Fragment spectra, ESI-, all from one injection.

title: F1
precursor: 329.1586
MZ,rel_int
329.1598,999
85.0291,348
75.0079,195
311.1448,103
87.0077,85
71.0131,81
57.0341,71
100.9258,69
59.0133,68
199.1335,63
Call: Ion C16H25O7-, likely [M-H]- of C16H26O7; structure open. This scan alone may not settle the call. Estimated probability 0.71. RT 406 s. CE 15.
Chance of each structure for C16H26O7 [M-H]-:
- CC1(C)C2CCC1(C)C(OC1OC(C(=O)O)C(O)C(O)C1O)C2: 0.07
- CC(C)=CCCC(C)C=COC1OC(C(=O)O)C(O)C(O)C1O: 0.03
- not listed: 0.90
Assigned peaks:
- 57.0341 C3H5O-
- 59.0133 C2H3O2-
- 71.0131 C3H3O2-
- 75.0079 C2H3O3-
- 85.0291 C4H5O2-
- 87.0077 C3H3O3-
- 199.1335 C11H19O3-
- 329.1598 precursor

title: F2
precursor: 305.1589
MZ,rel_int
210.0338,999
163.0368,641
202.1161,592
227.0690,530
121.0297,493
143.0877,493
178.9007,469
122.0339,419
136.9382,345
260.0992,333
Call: Best ion formula, uncertain: C14H25O7-. This scan alone may not settle the call. Some main peaks are unassigned, so the spectrum may be mixed. RT 407 s. CE 15.

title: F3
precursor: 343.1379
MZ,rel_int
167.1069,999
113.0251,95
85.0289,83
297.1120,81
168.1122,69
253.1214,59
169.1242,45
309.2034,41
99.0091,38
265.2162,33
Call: Ion C16H23O8-, likely [M-H]- of C16H24O8; structure open. This scan alone may not settle the call. Estimated probability 0.73. RT 409 s. CE 15.
Assigned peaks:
- 85.0289 C4H5O2-
- 113.0251 C5H5O3-
- 167.1069 C10H15O2-
- 169.1242 C10H17O2-

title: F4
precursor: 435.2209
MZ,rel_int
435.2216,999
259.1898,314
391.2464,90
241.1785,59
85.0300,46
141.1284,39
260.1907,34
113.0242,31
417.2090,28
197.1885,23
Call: Precursor loses C6H8O6 to 259.1898. No formula scored well. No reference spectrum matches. RT 410 s. CE 15.

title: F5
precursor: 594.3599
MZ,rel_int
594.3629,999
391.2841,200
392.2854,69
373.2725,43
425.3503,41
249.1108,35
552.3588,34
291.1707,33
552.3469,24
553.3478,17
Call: Tentatively CC(=O)NC1C(OC2CCC3(C)C(C2)CC(O)C2C3CCC3(C)C(C(C)CCC(=O)O)CCC23)OC(CO)C(O)C1O or a related isomer (C32H53NO9, [M-H]-). This scan alone may not settle the call. Estimated probability 0.52. RT 412 s. CE 15.
Chance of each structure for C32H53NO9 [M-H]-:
- CC(=O)NC1C(OC2CCC3(C)C(CCC4C3CC(O)C3(C)C(C(C)CCC(=O)O)CCC43)C2)OC(CO)C(O)C1O: 0.13
- CC(=O)NC1C(OC2CC3C4CCC(C(C)CCC(=O)O)C4(C)CCC3C3(C)CCC(O)CC23)OC(CO)C(O)C1O: 0.10
- CC(=O)NC1C(OC2CCC3(C)C(C2)CC(O)C2C3CCC3(C)C(C(C)CCC(=O)O)CCC23)OC(CO)C(O)C1O: 0.08
- CC(=O)NC1C(OC2CC3CC(O)CCC3(C)C3CCC4(C)C(C(C)CCC(=O)O)CCC4C23)OC(CO)C(O)C1O: 0.08
- not listed: 0.61
Assigned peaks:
- 373.2725 C24H37O3-
- 391.2841 C24H39O4-
- 552.3588 C30H50NO8-
- 594.3629 precursor

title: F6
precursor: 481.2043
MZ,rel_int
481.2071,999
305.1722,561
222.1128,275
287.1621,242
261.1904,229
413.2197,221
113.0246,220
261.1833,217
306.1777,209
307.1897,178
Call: Best ion formula, uncertain: C24H33O10-. This scan alone may not settle the call. RT 412 s. CE 15.

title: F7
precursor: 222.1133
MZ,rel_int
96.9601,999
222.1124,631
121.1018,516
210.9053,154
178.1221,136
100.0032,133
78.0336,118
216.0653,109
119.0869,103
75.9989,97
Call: Best ion formula, uncertain: C12H16NO3-. RT 413 s. CE 15.

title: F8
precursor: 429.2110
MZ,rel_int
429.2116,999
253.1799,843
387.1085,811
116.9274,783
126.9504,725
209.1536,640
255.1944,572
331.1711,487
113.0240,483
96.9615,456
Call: Precursor loses C6H8O6 to 253.1799. No formula scored well. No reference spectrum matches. RT 415 s. CE 15.

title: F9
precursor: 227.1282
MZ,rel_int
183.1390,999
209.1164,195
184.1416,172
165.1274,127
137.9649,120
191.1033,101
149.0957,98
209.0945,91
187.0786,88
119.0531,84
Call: Ion C12H19O4-, likely [M-H]- of C12H20O4; structure open. This scan alone may not settle the call. Estimated probability 0.75. RT 416 s. CE 15.
Assigned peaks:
- 165.1274 C11H17O-
- 183.1390 C11H19O2-

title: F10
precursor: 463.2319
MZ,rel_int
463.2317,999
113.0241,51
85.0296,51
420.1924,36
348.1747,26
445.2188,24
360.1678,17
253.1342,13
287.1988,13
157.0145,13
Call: Best ion formula, uncertain: C25H35O8-. RT 418 s. CE 15.

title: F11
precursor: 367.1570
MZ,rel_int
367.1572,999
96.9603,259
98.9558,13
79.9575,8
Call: Tentatively dehydroepiandrosterone sulfate, CC12CCC3C(CC=C4CC(OS(=O)(=O)O)CCC43C)C1CCC2=O (C19H28O5S, [M-H]-). Estimated probability 0.66. RT 422 s. CE 15.
Chance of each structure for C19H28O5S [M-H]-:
- dehydroepiandrosterone sulfate, CC12CCC3C(CC=C4CC(OS(=O)(=O)O)CCC43C)C1CCC2=O: 0.66
- CC1CC2C(CC=C3CC(OS(=O)(=O)O)CCC32C)C2CCC(=O)C12: 0.06
- not listed: 0.28
Assigned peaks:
- 96.9603 HO4S-
- 367.1572 precursor

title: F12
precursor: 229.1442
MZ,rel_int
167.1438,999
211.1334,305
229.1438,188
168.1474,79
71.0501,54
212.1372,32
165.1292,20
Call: Tentatively Dodecanedioic acid, O=C(O)CCCCCCCCCCC(=O)O or a related isomer (C12H22O4, [M-H]-). Estimated probability 0.55. RT 422 s. CE 15.
Chance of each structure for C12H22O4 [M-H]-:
- Dodecanedioic acid, O=C(O)CCCCCCCCCCC(=O)O: 0.55
- not listed: 0.45
Assigned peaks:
- 71.0501 C4H7O-
- 167.1438 C11H19O-
- 211.1334 C12H19O3-
- 229.1438 precursor

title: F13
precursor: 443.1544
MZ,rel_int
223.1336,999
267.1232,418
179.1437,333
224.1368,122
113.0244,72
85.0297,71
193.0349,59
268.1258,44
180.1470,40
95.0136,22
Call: Best ion formula, uncertain: C20H27O11-. Estimated probability 0.59. RT 425 s. CE 15.
Chance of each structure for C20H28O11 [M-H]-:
- CC12CCC(C(=O)OC3OC(C(=O)O)C(O)C(O)C3O)C(CCC(=O)O)C1CCC2=O: 0.38
- not listed: 0.62
Assigned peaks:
- 85.0297 C4H5O2-
- 113.0244 C5H5O3-
- 179.1437 C12H19O-
- 193.0349 C6H9O7-
- 223.1336 C13H19O3-
- 267.1232 C14H19O5-

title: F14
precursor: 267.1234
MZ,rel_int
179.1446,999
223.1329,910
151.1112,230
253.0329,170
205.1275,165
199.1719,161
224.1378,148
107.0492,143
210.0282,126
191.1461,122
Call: Ion C14H19O5-, likely [M-H]- of C14H20O5; structure open. This scan alone may not settle the call. Estimated probability 0.78. RT 427 s. CE 15.
Chance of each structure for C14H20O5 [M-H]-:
- CCCCCc1oc(CCC(=O)O)c(C(=O)O)c1C: 0.27
- 2-(2-carboxyethyl)-4,5-dipropylfuran-3-carboxylic acid, CCCc1oc(CCC(=O)O)c(C(=O)O)c1CCC: 0.04
- not listed: 0.69
Assigned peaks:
- 107.0492 C7H7O-
- 179.1446 C12H19O-
- 223.1329 C13H19O3-

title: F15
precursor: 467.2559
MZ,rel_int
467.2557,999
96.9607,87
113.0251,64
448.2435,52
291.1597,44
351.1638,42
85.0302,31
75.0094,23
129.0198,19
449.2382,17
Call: Best ion formula, uncertain: C25H37O8-. What was isolated is the M+2 isotope of that ion. Estimated probability 0.65. RT 431 s. CE 15.

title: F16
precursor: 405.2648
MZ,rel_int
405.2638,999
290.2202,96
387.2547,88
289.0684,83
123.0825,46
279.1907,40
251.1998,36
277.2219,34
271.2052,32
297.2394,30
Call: Best ion formula, uncertain: C24H37O5-. RT 433 s. CE 15.

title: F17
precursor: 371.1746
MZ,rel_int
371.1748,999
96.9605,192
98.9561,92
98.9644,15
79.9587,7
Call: Best ion formula, uncertain: C19H29O5S-. What was isolated is the M+2 isotope of that ion. Estimated probability 0.53. RT 434 s. CE 15.

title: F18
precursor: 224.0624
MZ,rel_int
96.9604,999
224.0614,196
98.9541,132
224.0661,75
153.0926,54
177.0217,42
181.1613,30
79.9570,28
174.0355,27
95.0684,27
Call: Reads as multiply charged ion. Another ion of the same compound would help confirm this. Estimated probability 0.90. RT 436 s. CE 15.

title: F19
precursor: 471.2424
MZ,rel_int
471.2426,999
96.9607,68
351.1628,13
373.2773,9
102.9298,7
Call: Ion C24H39O7S-, likely [M-H]- of C24H40O7S; structure open. Likely class: Steroids and steroid derivatives. This scan alone may not settle the call. Estimated probability 0.92. RT 437 s. CE 15.
Chance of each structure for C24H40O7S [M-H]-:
- Ursodeoxycholic acid 3-sulfate, CC(CCC(=O)O)C1CCC2C3C(O)CC4CC(OS(=O)(=O)O)CCC4(C)C3CCC12C: 0.04
- 3-Ketopetromyzonol sulfate, CC(CCCOS(=O)(=O)O)C1CCC2C3C(O)CC4CC(=O)CCC4(C)C3CC(O)C12C: 0.04
- deoxycholic acid 12-sulfate, CC(CCC(=O)O)C1CCC2C3CCC4CC(O)CCC4(C)C3CC(OS(=O)(=O)O)C12C: 0.04
- Chenodeoxycholic acid sulfate, CC(CCC(=O)O)C1CCC2C3C(OS(=O)(=O)O)CC4CC(O)CCC4(C)C3CCC12C: 0.03
- not listed: 0.85
Assigned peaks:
- 96.9607 HO4S-
- 351.1628 C19H27O4S-
- 373.2773 C24H37O3-
- 471.2426 precursor

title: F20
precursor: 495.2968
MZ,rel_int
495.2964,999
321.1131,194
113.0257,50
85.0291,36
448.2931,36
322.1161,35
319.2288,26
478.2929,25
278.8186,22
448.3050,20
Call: Best ion formula, uncertain: C27H43O8-. RT 439 s. CE 15.

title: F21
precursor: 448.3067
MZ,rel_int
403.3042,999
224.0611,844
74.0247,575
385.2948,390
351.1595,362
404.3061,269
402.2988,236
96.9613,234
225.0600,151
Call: Best ion formula, uncertain: C26H42NO5-. RT 440 s. CE 15.

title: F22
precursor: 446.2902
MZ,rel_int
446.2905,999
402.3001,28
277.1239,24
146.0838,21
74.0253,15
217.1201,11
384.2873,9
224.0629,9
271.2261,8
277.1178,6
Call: Best ion formula, uncertain: C26H40NO5-. Estimated probability 0.52. RT 442 s. CE 15.
Chance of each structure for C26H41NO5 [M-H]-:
- 7-oxo-glycolithocholate, CC(CCC(=O)NCC(=O)O)C1CCC2C3C(=O)CC4CC(O)CCC4(C)C3CCC12C: 0.09
- CC(CCC(=O)NCC(=O)O)C1CCC2C3C(O)CC4CC(=O)CCC4(C)C3CCC12C (in silico): 0.07
- not listed: 0.84
Assigned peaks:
- 74.0253 C2H4NO2-
- 146.0838 C6H12NO3-
- 271.2261 C16H31O3-
- 402.3001 C25H40NO3-
- 446.2905 precursor

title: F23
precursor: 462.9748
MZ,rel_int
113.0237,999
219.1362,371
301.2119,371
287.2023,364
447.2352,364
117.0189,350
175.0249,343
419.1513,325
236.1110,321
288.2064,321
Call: Best ion formula, uncertain: C18H14Cl3O8-. Some main peaks are unassigned, so the spectrum may be mixed. RT 444 s. CE 15.

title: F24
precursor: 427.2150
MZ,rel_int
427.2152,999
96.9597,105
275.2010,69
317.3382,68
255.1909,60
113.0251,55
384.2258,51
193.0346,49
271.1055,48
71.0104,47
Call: No formula scored well. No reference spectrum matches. RT 444 s. CE 15.

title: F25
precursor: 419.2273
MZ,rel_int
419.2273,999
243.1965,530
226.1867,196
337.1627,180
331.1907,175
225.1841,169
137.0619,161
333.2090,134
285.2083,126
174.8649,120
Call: Ion formula C20H35O9-; adduct and structure open. This scan alone may not settle the call. RT 446 s. CE 15.

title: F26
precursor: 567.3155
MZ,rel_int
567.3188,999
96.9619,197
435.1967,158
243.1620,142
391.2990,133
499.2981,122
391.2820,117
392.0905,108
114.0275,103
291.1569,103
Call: Best ion formula, uncertain: C30H47O10-. This scan alone may not settle the call. RT 449 s. CE 15.

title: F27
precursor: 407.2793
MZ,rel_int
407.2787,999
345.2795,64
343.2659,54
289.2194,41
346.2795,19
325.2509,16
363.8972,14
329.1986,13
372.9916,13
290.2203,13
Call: Tentatively cholic acid, CC(CCC(=O)O)C1CCC2C3C(O)CC4CC(O)CCC4(C)C3CC(O)C12C or a related isomer (C24H40O5, [M-H]-). RT 450 s. CE 15.

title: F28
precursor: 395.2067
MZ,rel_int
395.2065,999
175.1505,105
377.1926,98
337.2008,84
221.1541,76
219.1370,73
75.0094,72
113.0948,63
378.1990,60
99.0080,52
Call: Best ion formula, uncertain: C21H31O7-. RT 451 s. CE 15.

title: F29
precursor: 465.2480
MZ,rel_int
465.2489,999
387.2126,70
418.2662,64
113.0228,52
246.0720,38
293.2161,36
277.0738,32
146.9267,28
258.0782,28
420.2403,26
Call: Best ion formula, uncertain: C25H37O8-. This scan alone may not settle the call. RT 452 s. CE 15.

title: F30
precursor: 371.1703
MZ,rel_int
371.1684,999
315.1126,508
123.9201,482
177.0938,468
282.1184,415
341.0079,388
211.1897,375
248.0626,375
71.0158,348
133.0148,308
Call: Best ion formula, uncertain: C19H29O5S-. What was isolated is the M+2 isotope of that ion. RT 453 s. CE 15.

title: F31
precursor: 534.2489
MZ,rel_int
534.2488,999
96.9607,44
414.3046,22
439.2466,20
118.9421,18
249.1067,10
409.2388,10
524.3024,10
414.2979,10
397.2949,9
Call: Tentatively Sulfoglycolithocholic acid, CC(CCC(=O)NCC(=O)O)C1CCC2C3CCC4CC(OS(=O)(=O)O)CCC4(C)C3CCC12C (C26H43NO7S, [M+Na-2H]-). Another ion of the same compound would help confirm this. Estimated probability 0.54. RT 455 s. CE 15.
Assigned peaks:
- 96.9607 HO4S-
- 397.2949 C23H41O5-
- 414.2979 C24H41NNaO3-
- 534.2488 precursor

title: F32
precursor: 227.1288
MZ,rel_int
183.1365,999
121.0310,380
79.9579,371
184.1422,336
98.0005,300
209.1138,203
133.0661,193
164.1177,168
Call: Ion formula C12H19O4-; adduct and structure open. This scan alone may not settle the call. RT 456 s. CE 15.

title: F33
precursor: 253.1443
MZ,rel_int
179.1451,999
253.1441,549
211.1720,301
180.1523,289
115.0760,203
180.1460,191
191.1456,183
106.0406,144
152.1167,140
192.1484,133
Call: Ion C14H21O4-, likely [M-H]- of C14H22O4; structure open. Estimated probability 0.75. RT 459 s. CE 15.
Chance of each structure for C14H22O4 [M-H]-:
- Oblongolide S, CC1CCC2C(C=CC(O)(CO)C2(C)C(=O)O)C1: 0.14
- not listed: 0.86
Assigned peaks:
- 115.0760 C6H11O2-
- 179.1451 C12H19O-
- 191.1456 C13H19O-
- 253.1441 precursor

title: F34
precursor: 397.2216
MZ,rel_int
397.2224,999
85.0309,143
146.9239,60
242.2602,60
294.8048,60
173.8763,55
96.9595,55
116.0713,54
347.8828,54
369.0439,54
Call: Best ion formula, uncertain: C21H33O7-. This scan alone may not settle the call. RT 462 s. CE 15.

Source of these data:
MS platform: Waters SYNAPT G2-S
